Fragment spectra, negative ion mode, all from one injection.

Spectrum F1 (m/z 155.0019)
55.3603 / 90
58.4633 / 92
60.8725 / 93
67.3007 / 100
Tentative composition C3H7O5S-. A better scan would help confirm this. Much of the strong signal is not assigned to this ion. RT 9.5 min. CE 77.

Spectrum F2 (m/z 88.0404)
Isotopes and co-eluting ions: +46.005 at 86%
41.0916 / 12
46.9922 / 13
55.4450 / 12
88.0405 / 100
Ion formula C3H6NO2-; adduct and structure open. A better scan would help confirm this. RT 9.5 min. CE 77.

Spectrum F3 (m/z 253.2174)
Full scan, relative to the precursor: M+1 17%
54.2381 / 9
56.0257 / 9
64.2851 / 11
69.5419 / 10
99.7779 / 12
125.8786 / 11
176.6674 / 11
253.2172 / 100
Ion formula C16H29O2-; adduct and structure open. A better scan would help confirm this. RT 9.6 min. CE 77.

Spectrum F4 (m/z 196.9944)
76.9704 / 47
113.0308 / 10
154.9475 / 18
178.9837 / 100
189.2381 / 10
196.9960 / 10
Likely inorganic or metal-containing ion. A better scan would help confirm this. RT 9.6 min. CE 77.

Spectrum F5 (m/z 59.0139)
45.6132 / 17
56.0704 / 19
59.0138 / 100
Ion formula C2H3O2-; adduct and structure open. A better scan would help confirm this. RT 9.6 min. CE 77.

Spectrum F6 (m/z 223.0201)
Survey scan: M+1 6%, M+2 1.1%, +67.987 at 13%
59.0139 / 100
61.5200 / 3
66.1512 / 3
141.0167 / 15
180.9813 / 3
Likely salt cluster ion: C6H9O6Na2-. RT 9.6 min. CE 77.

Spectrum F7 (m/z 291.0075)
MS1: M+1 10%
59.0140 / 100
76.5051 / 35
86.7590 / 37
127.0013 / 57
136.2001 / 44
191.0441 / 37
Ion formula C7H14Cl2N2O4P-; adduct and structure open. A better scan would help confirm this. Much of the strong signal is not assigned to this ion. RT 9.6 min. CE 77.

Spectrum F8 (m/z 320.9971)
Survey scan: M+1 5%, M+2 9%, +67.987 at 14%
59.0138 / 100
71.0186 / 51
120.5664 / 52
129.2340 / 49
Likely salt cluster ion: C8H12O8Na2K-. A better scan would help confirm this. RT 9.6 min. CE 77.

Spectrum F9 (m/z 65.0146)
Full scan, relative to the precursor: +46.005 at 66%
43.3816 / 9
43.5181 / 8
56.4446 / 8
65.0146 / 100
Tentative composition C3HN2-. A better scan would help confirm this. RT 9.6 min. CE 77.

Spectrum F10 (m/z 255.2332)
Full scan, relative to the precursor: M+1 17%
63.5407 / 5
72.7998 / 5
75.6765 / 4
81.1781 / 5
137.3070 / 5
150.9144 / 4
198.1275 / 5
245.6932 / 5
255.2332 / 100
Ion formula C16H31O2-; adduct and structure open. A better scan would help confirm this. RT 9.6 min. CE 77.

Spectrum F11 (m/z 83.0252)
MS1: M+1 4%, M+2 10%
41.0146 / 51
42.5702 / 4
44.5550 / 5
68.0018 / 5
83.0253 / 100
Likely formula C3H4N2O ([M-H]-, ion C3H3N2O-). RT 9.6 min. CE 77.
Structure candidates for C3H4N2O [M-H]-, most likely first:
N-cyanoacetamide, CC(=O)NC#N, p=0.43
other, p=0.57
Peak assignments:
83.0253 C3H3N2O- precursor
68.0018 C2N2O-•

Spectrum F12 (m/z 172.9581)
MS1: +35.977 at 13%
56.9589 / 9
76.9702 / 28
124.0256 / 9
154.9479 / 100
Likely inorganic or metal-containing ion. RT 9.6 min. CE 77.

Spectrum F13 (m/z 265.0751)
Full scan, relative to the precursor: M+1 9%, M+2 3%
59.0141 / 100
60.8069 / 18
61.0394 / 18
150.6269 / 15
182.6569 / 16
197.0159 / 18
Tentative composition C10H17O6S-. A better scan would help confirm this. RT 9.6 min. CE 77.
Peak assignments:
59.0141 C2H3O2-

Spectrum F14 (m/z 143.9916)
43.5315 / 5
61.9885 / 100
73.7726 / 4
Likely salt cluster ion: C2H3NO5Na-. A better scan would help confirm this. RT 9.6 min. CE 77.

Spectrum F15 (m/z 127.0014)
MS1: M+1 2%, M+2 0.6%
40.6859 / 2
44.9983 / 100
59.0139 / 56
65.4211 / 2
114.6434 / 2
Likely salt cluster ion: C3H4O4Na-. RT 9.6 min. CE 77.

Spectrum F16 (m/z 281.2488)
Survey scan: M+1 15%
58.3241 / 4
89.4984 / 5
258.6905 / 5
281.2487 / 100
Ion formula C18H33O2-; adduct and structure open. A better scan would help confirm this. RT 9.6 min. CE 77.

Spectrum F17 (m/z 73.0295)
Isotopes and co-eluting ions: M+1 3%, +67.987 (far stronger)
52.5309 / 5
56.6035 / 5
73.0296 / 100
Ion formula C3H5O2-; adduct and structure open. A better scan would help confirm this. RT 9.6 min. CE 77.

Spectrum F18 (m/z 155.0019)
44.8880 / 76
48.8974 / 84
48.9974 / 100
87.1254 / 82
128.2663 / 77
Tentative composition C3H7O5S-. A better scan would help confirm this. Much of the strong signal is not assigned to this ion. RT 9.6 min. CE 77.

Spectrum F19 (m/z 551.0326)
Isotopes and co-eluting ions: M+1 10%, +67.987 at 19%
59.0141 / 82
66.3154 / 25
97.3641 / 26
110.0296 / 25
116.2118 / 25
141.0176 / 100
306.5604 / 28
Likely salt cluster ion: C14H21O14Na6-. A better scan would help confirm this. RT 9.6 min. CE 77.

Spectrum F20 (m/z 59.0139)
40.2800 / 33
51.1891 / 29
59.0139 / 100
Ion formula C2H3O2-; adduct and structure open. A better scan would help confirm this. RT 9.6 min. CE 77.

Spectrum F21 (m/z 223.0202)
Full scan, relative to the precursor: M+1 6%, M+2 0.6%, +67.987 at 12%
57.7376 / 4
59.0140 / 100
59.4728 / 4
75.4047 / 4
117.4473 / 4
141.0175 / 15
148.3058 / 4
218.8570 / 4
Likely salt cluster ion: C6H9O6Na2-. A better scan would help confirm this. RT 9.6 min. CE 77.

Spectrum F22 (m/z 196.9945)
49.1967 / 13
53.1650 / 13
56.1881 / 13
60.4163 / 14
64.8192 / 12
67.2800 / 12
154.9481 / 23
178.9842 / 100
Likely inorganic or metal-containing ion. A better scan would help confirm this. RT 9.6 min. CE 77.

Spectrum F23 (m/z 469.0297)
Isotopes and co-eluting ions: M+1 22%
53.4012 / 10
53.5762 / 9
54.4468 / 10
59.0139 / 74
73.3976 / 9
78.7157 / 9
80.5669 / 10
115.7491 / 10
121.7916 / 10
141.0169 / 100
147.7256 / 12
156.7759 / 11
Likely salt cluster ion: C12H18O12Na5-. RT 9.6 min. CE 77.

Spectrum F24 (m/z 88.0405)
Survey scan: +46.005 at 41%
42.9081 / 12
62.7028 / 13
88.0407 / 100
Ion formula C3H6NO2-; adduct and structure open. A better scan would help confirm this. RT 9.6 min. CE 77.

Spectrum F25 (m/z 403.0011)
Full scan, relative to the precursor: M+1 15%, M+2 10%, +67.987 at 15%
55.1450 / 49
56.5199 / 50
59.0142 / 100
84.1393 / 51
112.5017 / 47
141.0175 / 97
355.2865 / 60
Likely salt cluster ion: C10H15O10Na3K-. A better scan would help confirm this. RT 9.6 min. CE 77.

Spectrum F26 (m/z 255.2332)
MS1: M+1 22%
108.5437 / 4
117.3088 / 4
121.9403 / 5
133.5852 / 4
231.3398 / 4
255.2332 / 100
Tentative composition C16H31O2-. A better scan would help confirm this. RT 9.6 min. CE 77.

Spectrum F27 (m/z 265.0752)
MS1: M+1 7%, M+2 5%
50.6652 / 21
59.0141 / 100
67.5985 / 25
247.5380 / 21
Tentative composition C10H17O6S-. A better scan would help confirm this. RT 9.6 min. CE 77.
Peak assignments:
59.0141 C2H3O2-

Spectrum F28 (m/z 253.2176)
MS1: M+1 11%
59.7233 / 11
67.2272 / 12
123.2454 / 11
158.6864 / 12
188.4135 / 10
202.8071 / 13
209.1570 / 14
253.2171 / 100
Ion formula C16H29O2-; adduct and structure open. A better scan would help confirm this. RT 9.6 min. CE 77.

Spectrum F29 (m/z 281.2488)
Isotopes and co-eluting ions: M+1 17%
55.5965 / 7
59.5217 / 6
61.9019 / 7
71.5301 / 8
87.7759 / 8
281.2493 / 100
Ion formula C18H33O2-; adduct and structure open. A better scan would help confirm this. RT 9.7 min. CE 77.

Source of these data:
Sample origin: Escherichia coli
Mass spectrometer: Thermo Orbitrap Exploris 240
Preparation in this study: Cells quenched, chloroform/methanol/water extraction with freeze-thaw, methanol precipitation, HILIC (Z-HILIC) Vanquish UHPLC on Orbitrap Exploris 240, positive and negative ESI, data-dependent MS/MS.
Sample: strain: clinical isolate; material: bacterial cell pellet; treatment: untreated growth control; time: 0 h
Study: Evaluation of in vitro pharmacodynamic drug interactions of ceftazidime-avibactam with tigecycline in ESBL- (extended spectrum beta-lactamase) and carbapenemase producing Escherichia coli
